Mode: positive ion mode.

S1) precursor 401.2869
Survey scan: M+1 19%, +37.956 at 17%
ABUNDANT, above 50% of base peak: m/z 86.0964 [C5H12N+] / 70.0650 [C4H8N+]
LESS ABUNDANT, 10-50%: m/z 110.0715 [C5H8N3+] / 87.0997 / 175.1183 [C6H15N4O2+] / 60.0556 / 116.0704 [C5H10NO2+] / 130.0978 [C5H12N3O+] / 297.2573 / 272.1819 / 71.0683 / 116.9496 / 289.2079 / 334.8813
Assignment: Tentatively leucylisoleucylarginine, CCC(C)C(NC(=O)C(N)CC(C)C)C(=O)NC(CCCN=C(N)N)C(=O)O or a related isomer (C18H36N6O4, [M+H]+). Likely class: Polypeptides. Estimated probability 0.57. RT 459 s. Energy setting: 50.

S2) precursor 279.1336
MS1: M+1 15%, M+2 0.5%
ABUNDANT, above 50% of base peak: m/z 70.0650 [C4H8N+]
LOW ABUNDANCE, below 10%: m/z 120.0806 / 86.0965
Assignment: Tentative composition C14H19N2O4+. Likely class: Carboxylic acids and derivatives. Estimated probability 0.82. RT 459 s. Energy setting: 50.
Structure candidates for C14H18N2O4 [M+H]+, most likely first: prolyltyrosine, O=C(O)C(Cc1ccc(O)cc1)NC(=O)C1CCCN1 44% | other 56%

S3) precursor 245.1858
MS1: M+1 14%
ABUNDANT, above 50% of base peak: m/z 86.0963 [C5H12N+]
LESS ABUNDANT, 10-50%: m/z 70.0649 [C4H8N+]
LOW ABUNDANCE, below 10%: m/z 69.0698 [C5H9+] / 207.8934 / 98.0599 / 181.0972 / 125.0708
Assignment: Tentatively H-Leu-Ile-OH, CCC(C)C(NC(=O)C(N)CC(C)C)C(=O)O or a related isomer (C12H24N2O3, [M+H]+). Likely class: Carboxylic acids and derivatives. Estimated probability 0.58. RT 459 s. Energy setting: 50.

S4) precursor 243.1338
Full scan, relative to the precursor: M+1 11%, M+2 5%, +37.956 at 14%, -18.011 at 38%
ABUNDANT, above 50% of base peak: m/z 226.1267 / 197.1287 [C10H17N2O2+]
LESS ABUNDANT, 10-50%: m/z 141.0658 [C6H9N2O2+] / 142.0699 / 84.0807 [C5H10N+] / 98.0964 [C6H12N+] / 151.1230 [C9H15N2+] / 86.0963 [C5H12N+] / 86.0598 [C4H8NO+] / 84.0444 [C4H6NO+] / 243.1342 [precursor] / 85.0843 / 87.0636 / 95.0605 [C5H7N2+] / 83.0604 [C4H7N2+] / 70.0652 [C4H8N+] / 98.0602 [C5H8NO+]
LOW ABUNDANCE, below 10%: m/z 68.0495 [C4H6N+]
Assignment: C11H19N2O4+; most likely C11H18N2O4 as [M+H]+. No structure assigned. Likely class: Carboxylic acids and derivatives. Estimated probability 0.91. RT 460 s. Energy setting: 50.

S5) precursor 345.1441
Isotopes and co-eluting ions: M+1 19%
ABUNDANT, above 50% of base peak: m/z 136.0757 [C8H10NO+]
LESS ABUNDANT, 10-50%: m/z 91.0541 [C7H7+] / 70.0650 [C4H8N+] / 119.0492 [C8H7O+]
LOW ABUNDANCE, below 10%: m/z 86.0964 [C5H12N+] / 71.0687 / 72.0807 [C4H10N+] / 119.8699 / 161.1340 / 276.1154 / 190.9927
Assignment: Likely Tyr-Tyr, NC(Cc1ccc(O)cc1)C(=O)NC(Cc1ccc(O)cc1)C(=O)O or a close isomer (C18H20N2O5, [M+H]+). Likely class: Carboxylic acids and derivatives. Estimated probability 0.84. RT 460 s. Energy setting: 50.
Structure candidates for C18H20N2O5 [M+H]+, most likely first: Tyr-Tyr, NC(Cc1ccc(O)cc1)C(=O)NC(Cc1ccc(O)cc1)C(=O)O 84% | other 16%

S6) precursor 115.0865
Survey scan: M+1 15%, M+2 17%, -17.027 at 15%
ABUNDANT, above 50% of base peak: m/z 70.0651 [C4H8N+]
LOW ABUNDANCE, below 10%: m/z 115.0868 [precursor] / 69.8876 / 98.8834
Assignment: C5H11N2O+; most likely C5H10N2O as [M+H]+. No structure assigned. Likely class: Carboxylic acids and derivatives. Estimated probability 0.83. RT 460 s. Energy setting: 50.
Structure candidates for C5H10N2O [M+H]+, most likely first: prolinamide, NC(=O)C1CCCN1 32% | other 68%

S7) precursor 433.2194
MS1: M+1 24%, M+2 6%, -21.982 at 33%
ABUNDANT, above 50% of base peak: m/z 70.0650 [C4H8N+] / 286.1503 [C11H20N5O4+]
LESS ABUNDANT, 10-50%: m/z 84.0441 [C4H6NO+] / 120.0807 [C8H10N+] / 112.0871 [C5H10N3+] / 433.2198 [precursor] / 181.0976 [C9H13N2O2+] / 95.0603 [C5H7N2+] / 115.0863 [C5H11N2O+] / 209.0916 [C10H13N2O3+]
LOW ABUNDANCE, below 10%: m/z 268.1396 [C11H18N5O3+] / 166.0864 [C9H12NO2+] / 116.0703 [C5H10NO2+] / 344.2347 / 241.9365
Assignment: C20H29N6O5+; most likely C20H28N6O5 as [M+H]+. No structure assigned. Likely class: Polypeptides. Estimated probability 0.87. RT 460 s. Energy setting: 50.
Structure candidates for C20H28N6O5 [M+H]+, most likely first: N=C(N)NCCCC(NC(=O)C1CCC(=O)N1)C(=O)NC(Cc1ccccc1)C(=O)O (in silico) 13% | other 87%

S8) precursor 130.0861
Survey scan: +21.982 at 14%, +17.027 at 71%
ABUNDANT, above 50% of base peak: m/z 84.0807 [C5H10N+] / 84.0443 [C4H6NO+]
LESS ABUNDANT, 10-50%: m/z 130.0859 [precursor] / 56.0494 [C3H6N+]
Assignment: [M+H]+ of C6H11NO2; best candidate, uncertain: Pipecolic acid, O=C(O)C1CCCCN1. Likely class: Carboxylic acids and derivatives. Estimated probability 0.70. RT 461 s. Energy setting: 50.
Structure candidates for C6H11NO2 [M+H]+, most likely first: Pipecolic acid, O=C(O)C1CCCCN1 70% | other 30%

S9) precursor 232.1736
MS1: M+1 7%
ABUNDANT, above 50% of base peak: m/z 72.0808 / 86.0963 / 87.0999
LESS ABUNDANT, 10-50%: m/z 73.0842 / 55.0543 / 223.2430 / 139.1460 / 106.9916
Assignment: Tentatively ValylIsoleucine, CCC(C)C(NC(=O)C(N)C(C)C)C(=O)O or a related isomer (C11H22N2O3, [M+H]+). Likely class: Carboxylic acids and derivatives. What was isolated is the M+1 isotope of that ion. Estimated probability 0.51. RT 461 s. Energy setting: 50.

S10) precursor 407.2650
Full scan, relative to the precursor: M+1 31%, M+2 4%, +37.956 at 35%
ABUNDANT, above 50% of base peak: m/z 120.0807 [C8H10N+] / 84.0807 [C5H10N+]
LESS ABUNDANT, 10-50%: m/z 86.0963 [C5H12N+] / 129.1022 [C6H13N2O+] / 130.0862 [C6H12NO2+] / 147.1126 [C6H15N2O2+] / 233.1640 [C14H21N2O+]
LOW ABUNDANCE, below 10%: m/z 260.1967 [C12H26N3O3+] / 101.1074 / 56.0495 / 103.0545 / 236.8796 / 177.8823 / 70.0648
Assignment: Tentatively phenylalanylleucyllysine, CC(C)CC(NC(=O)C(N)Cc1ccccc1)C(=O)NC(CCCCN)C(=O)O or a related isomer (C21H34N4O4, [M+H]+). Likely class: Polypeptides. Estimated probability 0.68. RT 461 s. Energy setting: 50.
Structure candidates for C21H34N4O4 [M+H]+, most likely first: phenylalanylleucyllysine, CC(C)CC(NC(=O)C(N)Cc1ccccc1)C(=O)NC(CCCCN)C(=O)O 68% | FIK, CCC(C)C(NC(=O)C(N)Cc1ccccc1)C(=O)NC(CCCCN)C(=O)O 4% | other 28%

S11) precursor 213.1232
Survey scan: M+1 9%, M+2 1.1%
ABUNDANT, above 50% of base peak: m/z 70.0651 [C4H8N+]
LESS ABUNDANT, 10-50%: m/z 116.0706 [C5H10NO2+]
LOW ABUNDANCE, below 10%: m/z 213.1235 [precursor]
Assignment: Tentatively Pro-Pro, O=C(O)C1CCCN1C(=O)C1CCCN1 or a related isomer (C10H16N2O3, [M+H]+). Likely class: Carboxylic acids and derivatives. Estimated probability 0.60. RT 461 s. Energy setting: 50.
Structure candidates for C10H16N2O3 [M+H]+, most likely first: Pro-Pro, O=C(O)C1CCCN1C(=O)C1CCCN1 60% | other 40%

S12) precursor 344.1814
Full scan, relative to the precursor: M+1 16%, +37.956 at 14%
ABUNDANT, above 50% of base peak: m/z 70.0650 [C4H8N+]
LOW ABUNDANCE, below 10%: m/z 169.1335 [C9H17N2O+] / 72.0809 [C4H10N+] / 199.1081 [C9H15N2O3+] / 86.0964 [C5H12N+] / 229.1191 / 61.0319 / 84.0444 / 117.0124 / 72.0761
Assignment: Likely Pro-Val-Glu, CC(C)C(NC(=O)C1CCCN1)C(=O)NC(CCC(=O)O)C(=O)O or a close isomer (C15H25N3O6, [M+H]+). Estimated probability 0.72. RT 461 s. Energy setting: 50.
Structure candidates for C15H25N3O6 [M+H]+, most likely first: Pro-Val-Glu, CC(C)C(NC(=O)C1CCCN1)C(=O)NC(CCC(=O)O)C(=O)O 72% | other 28%

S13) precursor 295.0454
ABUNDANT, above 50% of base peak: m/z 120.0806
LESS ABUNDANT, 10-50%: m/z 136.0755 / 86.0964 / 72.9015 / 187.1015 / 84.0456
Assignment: By mass alone: 86.0964 C5H12N+. No formula scored well. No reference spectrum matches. RT 461 s. Energy setting: 50.

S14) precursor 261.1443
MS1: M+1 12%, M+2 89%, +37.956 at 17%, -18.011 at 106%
ABUNDANT, above 50% of base peak: m/z 86.0963 [C5H12N+]
LESS ABUNDANT, 10-50%: m/z 84.0444 [C4H6NO+]
LOW ABUNDANCE, below 10%: m/z 130.0498 [C5H8NO3+] / 148.0602 [C5H10NO4+] / 102.0549 [C4H8NO2+] / 70.0652 [C4H8N+] / 93.8995 / 73.9095 / 203.7624
Assignment: Likely Leu-Glu, CC(C)CC(N)C(=O)NC(CCC(=O)O)C(=O)O or a close isomer (C11H20N2O5, [M+H]+). Likely class: Carboxylic acids and derivatives. Estimated probability 0.88. RT 462 s. Energy setting: 50.
Structure candidates for C11H20N2O5 [M+H]+, most likely first: Leu-Glu, CC(C)CC(N)C(=O)NC(CCC(=O)O)C(=O)O 88% | other 12%

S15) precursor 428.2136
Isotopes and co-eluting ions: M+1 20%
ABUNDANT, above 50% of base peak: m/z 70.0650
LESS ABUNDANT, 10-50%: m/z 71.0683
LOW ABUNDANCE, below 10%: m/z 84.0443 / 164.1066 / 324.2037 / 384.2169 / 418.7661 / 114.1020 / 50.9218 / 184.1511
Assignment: By mass alone: 84.0443 C4H6NO+, 70.0650 C4H8N+. No formula scored well. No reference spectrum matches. RT 462 s. Energy setting: 50.

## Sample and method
Instrument: Thermo Orbitrap Exploris 240
Run type: pooled QC
Run details: material: Bacterial cells
Data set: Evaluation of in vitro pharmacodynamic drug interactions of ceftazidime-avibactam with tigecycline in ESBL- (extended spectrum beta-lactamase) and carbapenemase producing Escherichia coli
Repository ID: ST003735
